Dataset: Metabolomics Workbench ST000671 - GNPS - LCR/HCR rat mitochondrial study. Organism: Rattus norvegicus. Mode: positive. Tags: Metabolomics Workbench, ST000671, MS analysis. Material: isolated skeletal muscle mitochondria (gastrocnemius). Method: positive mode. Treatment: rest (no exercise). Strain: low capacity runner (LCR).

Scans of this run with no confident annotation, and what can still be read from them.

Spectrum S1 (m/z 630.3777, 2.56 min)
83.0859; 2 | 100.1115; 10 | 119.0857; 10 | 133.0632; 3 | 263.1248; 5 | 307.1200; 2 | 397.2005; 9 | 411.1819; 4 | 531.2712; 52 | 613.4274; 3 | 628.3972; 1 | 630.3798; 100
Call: Small ions: 119.0857 C9H11+, 100.1115 C6H14N+.

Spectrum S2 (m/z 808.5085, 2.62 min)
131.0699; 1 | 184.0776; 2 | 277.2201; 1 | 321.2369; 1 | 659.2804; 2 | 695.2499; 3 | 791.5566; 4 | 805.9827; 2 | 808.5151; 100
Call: Best ion formula, uncertain: C44H75NO10P+.

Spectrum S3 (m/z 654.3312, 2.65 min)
337.0237; 5 (C11H15O8P2+) | 393.0863; 5 (C15H23O8P2+) | 469.1178; 3 | 525.1798; 17 (C25H35O8P2+) | 581.2415; 54 (C29H43O8P2+) | 637.3035; 100 (C33H51O8P2+) | 654.3314; 15 (precursor)
Call: Tentatively CC(C)(C)c1ccc(OP2(=O)OCC3(CO2)COP(=O)(Oc2ccc(C(C)(C)C)cc2C(C)(C)C)OC3)c(C(C)(C)C)c1 (C33H50O8P2, [M+NH4]+). Estimated probability 0.63.
Structure candidates for C33H50O8P2 [M+NH4]+, most likely first: 63% CC(C)(C)c1ccc(OP2(=O)OCC3(CO2)COP(=O)(Oc2ccc(C(C)(C)C)cc2C(C)(C)C)OC3)c(C(C)(C)C)c1; 37% none of these

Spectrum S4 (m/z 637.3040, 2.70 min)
337.0235; 8 (C11H15O8P2+) | 393.0865; 6 (C15H23O8P2+) | 469.1172; 4 (C21H27O8P2+) | 525.1784; 21 (C25H35O8P2+) | 581.2427; 66 (C29H43O8P2+) | 637.3043; 100 (precursor)
Call: Best ion formula, uncertain: C33H51O8P2+. Another ion of the same compound would help confirm this. Estimated probability 0.75.

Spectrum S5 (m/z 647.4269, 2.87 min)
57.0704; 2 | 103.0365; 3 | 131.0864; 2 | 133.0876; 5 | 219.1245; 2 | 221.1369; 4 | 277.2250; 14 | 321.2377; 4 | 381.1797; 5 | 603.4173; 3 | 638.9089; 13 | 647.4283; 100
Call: Small ions: 131.0864 C10H11+, 57.0704 C4H9+.

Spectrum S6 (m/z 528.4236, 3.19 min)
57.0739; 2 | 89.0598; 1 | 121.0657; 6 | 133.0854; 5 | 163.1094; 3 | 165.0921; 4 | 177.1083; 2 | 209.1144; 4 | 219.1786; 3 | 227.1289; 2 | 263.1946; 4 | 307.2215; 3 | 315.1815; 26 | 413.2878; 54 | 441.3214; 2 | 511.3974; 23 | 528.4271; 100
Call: Precursor loses NH3 to 511.3974. Small ions: 121.0657 C8H9O+.

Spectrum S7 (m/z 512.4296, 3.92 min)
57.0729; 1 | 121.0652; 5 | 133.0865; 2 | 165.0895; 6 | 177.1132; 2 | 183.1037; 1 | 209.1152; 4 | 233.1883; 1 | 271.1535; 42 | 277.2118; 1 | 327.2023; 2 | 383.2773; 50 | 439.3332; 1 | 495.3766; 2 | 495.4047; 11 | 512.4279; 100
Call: Precursor loses NH3 to 495.4047. Small ions: 121.0652 C8H9O+.

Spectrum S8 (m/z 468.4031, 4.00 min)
57.0729; 3 | 89.0619; 2 | 121.0637; 7 | 133.0871; 4 | 139.0754; 1 | 165.0904; 14 (C10H13O2+) | 183.0960; 2 | 209.1160; 2 | 227.1275; 72 (C12H19O4+) | 283.1815; 2 | 321.2446; 2 | 339.2529; 31 (C20H35O4+) | 451.3922; 2 | 468.4045; 100 (precursor)
Call: Best ion formula, uncertain: C28H54NO4+. Likely class: Benzene and substituted derivatives. Estimated probability 0.81.

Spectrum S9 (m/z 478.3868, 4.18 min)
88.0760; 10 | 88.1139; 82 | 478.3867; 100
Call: Best ion formula, uncertain: C29H52NO4+. This scan alone may not settle the call.

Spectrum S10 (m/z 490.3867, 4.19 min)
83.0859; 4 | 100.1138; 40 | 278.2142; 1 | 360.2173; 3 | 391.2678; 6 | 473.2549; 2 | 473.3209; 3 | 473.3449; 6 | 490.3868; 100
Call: Composition C30H52NO4+; not identified further. This scan alone may not settle the call.

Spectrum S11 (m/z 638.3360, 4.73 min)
215.1435; 4 | 223.0525; 10 (C11H12O3P+) | 271.2065; 9 (C19H27O+) | 279.1151; 11 (C15H20O3P+) | 335.1783; 14 | 397.0608; 4 (C17H19O7P2+) | 433.1551; 2 | 453.1229; 19 (C21H27O7P2+) | 509.1846; 50 (C25H35O7P2+) | 565.2471; 45 (C29H43O7P2+) | 621.3087; 100 (C33H51O7P2+) | 638.3361; 16 (precursor)
Call: Best ion formula, uncertain: C33H54NO7P2+. Estimated probability 0.59.
Structure candidates for C33H50O7P2 [M+NH4]+, most likely first: 39% CC(C)(C)c1ccc(OP2OCC3(CO2)COP(=O)(Oc2ccc(C(C)(C)C)cc2C(C)(C)C)OC3)c(C(C)(C)C)c1; 61% none of these

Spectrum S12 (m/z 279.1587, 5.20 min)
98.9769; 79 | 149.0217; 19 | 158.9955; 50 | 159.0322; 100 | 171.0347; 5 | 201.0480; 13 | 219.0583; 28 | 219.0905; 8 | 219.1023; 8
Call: Reads as calcium adduct ion (CaC10H27N2O4+). Estimated probability 0.73.

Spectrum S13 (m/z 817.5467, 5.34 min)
179.1091; 5 | 203.1378; 4 | 217.1601; 10 | 219.1746; 69 (C15H23O+) | 260.1684; 4 | 303.1781; 2 | 346.1748; 18 (C18H24N3O4+) | 508.2872; 3 | 564.3248; 10 | 564.3531; 34 (C29H48N4O7+•) | 576.2615; 9 | 632.3315; 22 (C36H46N3O7+) | 688.3940; 12 (C40H54N3O7+) | 688.4219; 4 (C42H58NO7+) | 744.4521; 13 | 744.4834; 3 (C46H66NO7+) | 782.4851; 4 | 782.5051; 18 | 817.5486; 100 (precursor)
Call: C48H73N4O7+; most likely C48H69N3O7 as [M+NH4]+. No structure assigned. Estimated probability 0.73.
Structure candidates for C48H69N3O7 [M+NH4]+, most likely first: 12% CC(C)(C)c1cc(Cn2c(=O)n(Cc3cc(C(C)(C)C)c(O)c(C(C)(C)C)c3)c(=O)n(C(O)c3cc(C(C)(C)C)c(O)c(C(C)(C)C)c3)c2=O)cc(C(C)(C)C)c1O (in silico); 4% CC(C)(C)c1cc(Cn2c(=O)n(Cc3cc(C(C)(C)C)c(O)c(C(C)(C)C)c3)c(=O)n(Cc3cc(C(C)(C)C)c(O)c(C(C)(C)CO)c3)c2=O)cc(C(C)(C)C)c1O (in silico); 84% none of these

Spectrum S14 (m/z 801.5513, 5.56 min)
203.1434; 3 | 219.1746; 100 (C15H23O+) | 728.4672; 2 | 784.5258; 18 (C48H70N3O6+) | 801.5549; 78 (precursor)
Call: Tentatively Irganox 3114, CC(C)(C)c1cc(Cn2c(=O)n(Cc3cc(C(C)(C)C)c(O)c(C(C)(C)C)c3)c(=O)n(Cc3cc(C(C)(C)C)c(O)c(C(C)(C)C)c3)c2=O)cc(C(C)(C)C)c1O (C48H69N3O6, [M+NH4]+). Estimated probability 0.65.
Structure candidates for C48H69N3O6 [M+NH4]+, most likely first: 65% Irganox 3114, CC(C)(C)c1cc(Cn2c(=O)n(Cc3cc(C(C)(C)C)c(O)c(C(C)(C)C)c3)c(=O)n(Cc3cc(C(C)(C)C)c(O)c(C(C)(C)C)c3)c2=O)cc(C(C)(C)C)c1O; 35% none of these

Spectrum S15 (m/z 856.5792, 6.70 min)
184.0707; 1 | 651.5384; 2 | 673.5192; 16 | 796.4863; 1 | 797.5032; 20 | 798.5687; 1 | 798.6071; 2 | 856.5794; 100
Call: Best ion formula, uncertain: C48H84NNaO8P+. This scan alone may not settle the call.

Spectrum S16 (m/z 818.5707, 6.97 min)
125.0032; 4 | 184.0729; 100 (C5H15NO4P+) | 633.5748; 16 | 677.5484; 77 | 760.5786; 32 (C46H81O6P+•) | 760.6180; 7 | 815.9992; 7
Call: Best ion formula, uncertain: C47H81NO8P+. Likely class: Glycerophospholipids. Estimated probability 0.82.

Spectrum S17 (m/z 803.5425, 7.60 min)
141.1381; 26 | 184.0798; 36 | 413.2449; 9 (C27H34NaO2+) | 413.2664; 67 (C24H38NaO4+) | 803.5405; 100 (precursor)
Call: Best ion formula, uncertain: C48H76NaO8+. Estimated probability 0.66.

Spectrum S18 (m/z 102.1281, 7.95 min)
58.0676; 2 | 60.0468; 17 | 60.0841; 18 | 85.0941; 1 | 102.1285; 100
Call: Best ion formula, uncertain: C6H16N+.

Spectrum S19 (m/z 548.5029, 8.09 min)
107.0509; 16 | 149.0605; 26 (C9H9O2+) | 163.1118; 8 (C11H15O+) | 167.0699; 20 (C9H11O3+) | 205.1192; 4 | 419.3535; 83 (C27H47O3+) | 475.4156; 100 (C31H55O3+) | 531.4788; 7 (C35H63O3+) | 531.4980; 7 | 548.5009; 69 (precursor)
Call: Tentatively Irganox 1076, CCCCCCCCCCCCCCCCCCOC(=O)CCc1cc(C(C)(C)C)c(O)c(C(C)(C)C)c1 or a related isomer (C35H62O3, [M+NH4]+). Estimated probability 0.54.
Structure candidates for C35H62O3 [M+NH4]+, most likely first: 54% Irganox 1076, CCCCCCCCCCCCCCCCCCOC(=O)CCc1cc(C(C)(C)C)c(O)c(C(C)(C)C)c1; 3% octadecyl 3-(2,3-ditert-butyl-4-hydroxyphenyl)propanoate, CCCCCCCCCCCCCCCCCCOC(=O)CCc1ccc(O)c(C(C)(C)C)c1C(C)(C)C; 43% none of these
